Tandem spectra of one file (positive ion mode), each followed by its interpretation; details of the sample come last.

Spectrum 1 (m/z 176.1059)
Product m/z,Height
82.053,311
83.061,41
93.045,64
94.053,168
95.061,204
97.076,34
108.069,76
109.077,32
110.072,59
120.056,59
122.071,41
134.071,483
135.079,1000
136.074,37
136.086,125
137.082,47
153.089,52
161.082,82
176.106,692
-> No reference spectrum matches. No confident formula. Low-mass fragments fit 134.071 C7H8N3+, 120.056 C6H6N3+, 110.072 C5H8N3+. It comes off at 6.9 min.

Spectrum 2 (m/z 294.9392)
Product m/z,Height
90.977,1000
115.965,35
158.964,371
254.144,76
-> Reads as inorganic or metal-containing ion. Confidence 0.80. It comes off at 7.2 min.

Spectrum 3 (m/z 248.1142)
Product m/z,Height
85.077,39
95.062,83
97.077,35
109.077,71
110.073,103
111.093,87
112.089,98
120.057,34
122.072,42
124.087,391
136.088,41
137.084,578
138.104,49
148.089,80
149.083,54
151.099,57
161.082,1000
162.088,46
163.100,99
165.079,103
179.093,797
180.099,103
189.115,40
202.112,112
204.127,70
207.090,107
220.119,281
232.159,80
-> Best ion formula, uncertain: C11H14N5O2+. Confidence 0.61. It comes off at 7.0 min.
Peak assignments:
109.077: C6H9N2+
124.087: C6H10N3+
137.084: C8H11NO+•
149.083: C7H9N4+ (C4H5NO2 lost)
161.082: C8H9N4+ (C3H5NO2 lost)
165.079: C9H11NO2+•
179.093: C8H11N4O+ (C3H3NO lost)
220.119: C10H14N5O+ (CO lost)

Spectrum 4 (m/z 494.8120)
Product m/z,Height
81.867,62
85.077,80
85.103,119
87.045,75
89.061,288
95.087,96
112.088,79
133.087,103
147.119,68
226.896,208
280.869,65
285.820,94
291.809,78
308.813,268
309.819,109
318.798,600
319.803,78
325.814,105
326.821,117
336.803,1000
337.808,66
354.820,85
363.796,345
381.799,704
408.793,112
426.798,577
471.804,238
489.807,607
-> Reads as inorganic or metal-containing ion. Confidence 0.80. It comes off at 6.9 min.

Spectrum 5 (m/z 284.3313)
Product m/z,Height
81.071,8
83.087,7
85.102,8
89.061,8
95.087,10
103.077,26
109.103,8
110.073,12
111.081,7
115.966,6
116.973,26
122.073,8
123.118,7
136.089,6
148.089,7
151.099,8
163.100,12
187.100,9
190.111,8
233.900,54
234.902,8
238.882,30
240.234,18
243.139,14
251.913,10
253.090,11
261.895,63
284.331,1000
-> Best ion formula, uncertain: C19H42N+. The call may need more than this one scan. It comes off at 6.8 min.

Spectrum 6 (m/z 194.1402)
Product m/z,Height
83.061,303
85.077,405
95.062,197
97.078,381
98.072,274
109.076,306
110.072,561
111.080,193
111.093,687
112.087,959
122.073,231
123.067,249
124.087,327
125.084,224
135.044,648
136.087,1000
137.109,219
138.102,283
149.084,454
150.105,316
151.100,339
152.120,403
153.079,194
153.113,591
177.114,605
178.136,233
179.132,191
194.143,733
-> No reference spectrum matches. No confident formula. Neutral losses: NH3 to 177.114. Low-mass fragments fit 153.113 C7H13N4+, 138.102 C7H12N3+, 136.087 C7H10N3+, 124.087 C6H10N3+, 112.087 C5H10N3+, 110.072 C5H8N3+, 109.076 C6H9N2+, 85.077 C4H9N2+, 83.061 C4H7N2+. Often a marker: 110.072 (histidine immonium); isomers are possible. It comes off at 7.1 min.

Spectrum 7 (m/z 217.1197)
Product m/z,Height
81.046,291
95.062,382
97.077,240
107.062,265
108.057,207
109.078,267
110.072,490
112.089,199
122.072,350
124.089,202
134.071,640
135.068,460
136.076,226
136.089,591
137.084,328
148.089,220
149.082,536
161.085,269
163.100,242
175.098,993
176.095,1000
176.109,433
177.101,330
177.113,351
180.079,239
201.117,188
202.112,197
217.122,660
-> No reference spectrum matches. No confident formula. Low-mass fragments fit 134.071 C7H8N3+. It comes off at 6.8 min.

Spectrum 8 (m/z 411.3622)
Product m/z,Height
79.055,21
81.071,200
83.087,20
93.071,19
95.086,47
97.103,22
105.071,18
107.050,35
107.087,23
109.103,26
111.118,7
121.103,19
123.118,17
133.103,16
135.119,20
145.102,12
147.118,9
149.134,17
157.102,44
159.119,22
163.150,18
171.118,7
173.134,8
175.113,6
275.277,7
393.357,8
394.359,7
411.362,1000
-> Best ion formula, uncertain: C29H47O+. A better scan would help confirm this. Confidence 0.82. It comes off at 6.8 min.
Ranked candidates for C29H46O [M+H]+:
Stigmasta-3,5-dien-7-one, CCC(CCC(C)C1CCC2C3C(=O)C=C4C=CCCC4(C)C3CCC12C)C(C)C 14%
C=C1C(=O)CC2CCC3(C)C4CCC5(C)C(C(C)CCCC(C)C)CCC5C4CC123 5%
CCC(C=CC(C)C1CCC2C3CC(=O)C4=CCCCC4(C)C3CCC12C)C(C)C 4%
something else 77%
Peak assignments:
81.071: C6H9+
95.086: C7H11+
107.050: C7H7O+
145.102: C11H13+
157.102: C12H13+
411.362: C29H47O+ (precursor)

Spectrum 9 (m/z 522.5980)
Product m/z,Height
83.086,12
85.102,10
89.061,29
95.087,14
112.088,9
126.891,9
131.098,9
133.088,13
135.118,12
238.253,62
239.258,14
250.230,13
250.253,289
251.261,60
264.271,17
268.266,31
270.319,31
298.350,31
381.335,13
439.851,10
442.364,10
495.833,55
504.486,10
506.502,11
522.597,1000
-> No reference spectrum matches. Tentative formulas, best first: C36H76N+, score 0.19. It comes off at 7.1 min.

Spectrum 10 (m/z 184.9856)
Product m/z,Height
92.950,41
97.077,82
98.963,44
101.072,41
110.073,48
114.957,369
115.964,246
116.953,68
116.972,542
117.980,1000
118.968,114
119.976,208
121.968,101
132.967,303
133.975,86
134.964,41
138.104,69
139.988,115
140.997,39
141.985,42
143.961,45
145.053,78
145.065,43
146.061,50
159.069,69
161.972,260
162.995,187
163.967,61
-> Reads as inorganic or metal-containing ion. Confidence 0.80. It comes off at 6.8 min.

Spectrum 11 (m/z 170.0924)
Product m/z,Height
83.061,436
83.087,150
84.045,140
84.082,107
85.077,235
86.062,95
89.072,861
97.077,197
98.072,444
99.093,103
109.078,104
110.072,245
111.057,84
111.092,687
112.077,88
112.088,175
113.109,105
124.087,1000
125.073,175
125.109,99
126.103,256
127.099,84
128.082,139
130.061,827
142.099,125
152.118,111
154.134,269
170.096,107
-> Likely formula C7H11N3O2 ([M+H]+, ion C7H12N3O2+). Confidence 0.82. It comes off at 6.9 min.
Peak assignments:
83.061: C4H7N2+ (C3H5NO2 lost)
84.045: C4H6NO+ (C3H6N2O lost)
85.077: C4H9N2+ (C3H3NO2 lost)
89.072: C3H9N2O+ (C4H3NO lost)
98.072: C4H8N3+ (C3H4O2 lost)
110.072: C5H8N3+ (C2H4O2 lost)
111.092: C6H11N2+ (CHNO2 lost)
124.087: C6H10N3+ (CH2O2 lost)
126.103: C6H12N3+ (CO2 lost)
128.082: C5H10N3O+ (C2H2O lost)
130.061: C4H8N3O2+ (C3H4 lost)

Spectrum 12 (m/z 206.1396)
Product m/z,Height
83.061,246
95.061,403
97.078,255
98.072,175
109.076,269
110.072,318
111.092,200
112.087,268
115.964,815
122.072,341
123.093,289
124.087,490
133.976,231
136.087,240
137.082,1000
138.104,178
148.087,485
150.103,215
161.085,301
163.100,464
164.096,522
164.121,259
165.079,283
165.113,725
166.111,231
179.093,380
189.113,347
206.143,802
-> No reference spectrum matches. No confident formula. Neutral losses: NH3 to 189.113. Low-mass fragments fit 150.103 C8H12N3+, 148.087 C8H10N3+, 124.087 C6H10N3+, 122.072 C6H8N3+, 111.092 C6H11N2+, 110.072 C5H8N3+, 109.076 C6H9N2+, 95.061 C5H7N2+, 83.061 C4H7N2+. Often a marker: 110.072 (histidine immonium); isomers are possible. It comes off at 6.9 min.

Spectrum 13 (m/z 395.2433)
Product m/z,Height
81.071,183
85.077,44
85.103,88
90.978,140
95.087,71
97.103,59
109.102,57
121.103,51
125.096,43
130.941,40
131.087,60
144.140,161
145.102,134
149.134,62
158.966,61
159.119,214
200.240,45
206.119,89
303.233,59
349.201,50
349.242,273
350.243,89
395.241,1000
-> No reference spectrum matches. No confident formula. Neutral losses: C2H6O to 349.201. Low-mass fragments fit 145.102 C11H13+. It comes off at 7.1 min.

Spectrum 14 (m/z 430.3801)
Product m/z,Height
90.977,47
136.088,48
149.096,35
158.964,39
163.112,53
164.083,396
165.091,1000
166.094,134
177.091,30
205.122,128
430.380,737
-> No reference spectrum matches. Tentative formulas, best first: C25H53NO2P+, score 0.10. It comes off at 7.2 min.

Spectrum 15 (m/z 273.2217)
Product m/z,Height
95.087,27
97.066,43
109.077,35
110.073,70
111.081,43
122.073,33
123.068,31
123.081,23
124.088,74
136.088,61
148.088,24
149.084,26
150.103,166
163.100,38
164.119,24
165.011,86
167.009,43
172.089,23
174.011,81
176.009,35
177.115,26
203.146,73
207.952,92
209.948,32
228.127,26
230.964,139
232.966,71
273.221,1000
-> Best ion formula, uncertain: C19H29O+. A better scan would help confirm this. It comes off at 6.8 min.

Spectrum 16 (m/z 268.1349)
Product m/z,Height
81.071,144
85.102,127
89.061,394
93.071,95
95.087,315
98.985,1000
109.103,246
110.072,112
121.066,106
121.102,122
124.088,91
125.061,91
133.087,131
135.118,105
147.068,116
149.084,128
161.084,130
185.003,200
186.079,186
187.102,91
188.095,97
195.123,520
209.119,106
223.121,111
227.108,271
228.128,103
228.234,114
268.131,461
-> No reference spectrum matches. No confident formula. Low-mass fragments fit 121.066 C8H9O+. It comes off at 6.8 min.

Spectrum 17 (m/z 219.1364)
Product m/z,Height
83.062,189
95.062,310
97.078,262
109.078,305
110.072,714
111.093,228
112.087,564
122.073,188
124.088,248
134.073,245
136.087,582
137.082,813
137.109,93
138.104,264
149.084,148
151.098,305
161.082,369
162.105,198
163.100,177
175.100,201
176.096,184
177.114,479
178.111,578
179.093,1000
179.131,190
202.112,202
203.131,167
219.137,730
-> Best ion formula, uncertain: C10H15N6+. This ion alone may not settle the call. It comes off at 6.8 min.

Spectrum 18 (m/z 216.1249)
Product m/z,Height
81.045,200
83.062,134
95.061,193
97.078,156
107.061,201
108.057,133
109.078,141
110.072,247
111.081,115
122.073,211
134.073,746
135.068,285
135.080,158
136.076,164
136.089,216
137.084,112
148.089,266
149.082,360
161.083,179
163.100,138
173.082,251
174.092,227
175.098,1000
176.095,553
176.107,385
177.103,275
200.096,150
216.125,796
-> Best ion formula, uncertain: C11H14N5+. The call may need more than this one scan. It comes off at 6.8 min.

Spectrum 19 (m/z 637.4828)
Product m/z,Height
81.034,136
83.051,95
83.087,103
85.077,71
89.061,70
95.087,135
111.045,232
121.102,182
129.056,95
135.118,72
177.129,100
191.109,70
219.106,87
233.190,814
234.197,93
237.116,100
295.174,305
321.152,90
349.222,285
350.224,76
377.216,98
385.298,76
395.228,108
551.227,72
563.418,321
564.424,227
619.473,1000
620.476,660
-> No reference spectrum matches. No confident formula. Neutral losses: H2O to 619.473. Low-mass fragments fit 135.118 C10H15+. It comes off at 7.2 min.

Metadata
Listed for the study as a whole: Homo sapiens, environmental samples
MS platform: Orbitrap (Q-Exactive)
Study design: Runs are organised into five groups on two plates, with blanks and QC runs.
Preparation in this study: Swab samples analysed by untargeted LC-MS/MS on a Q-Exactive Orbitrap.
Material: swab
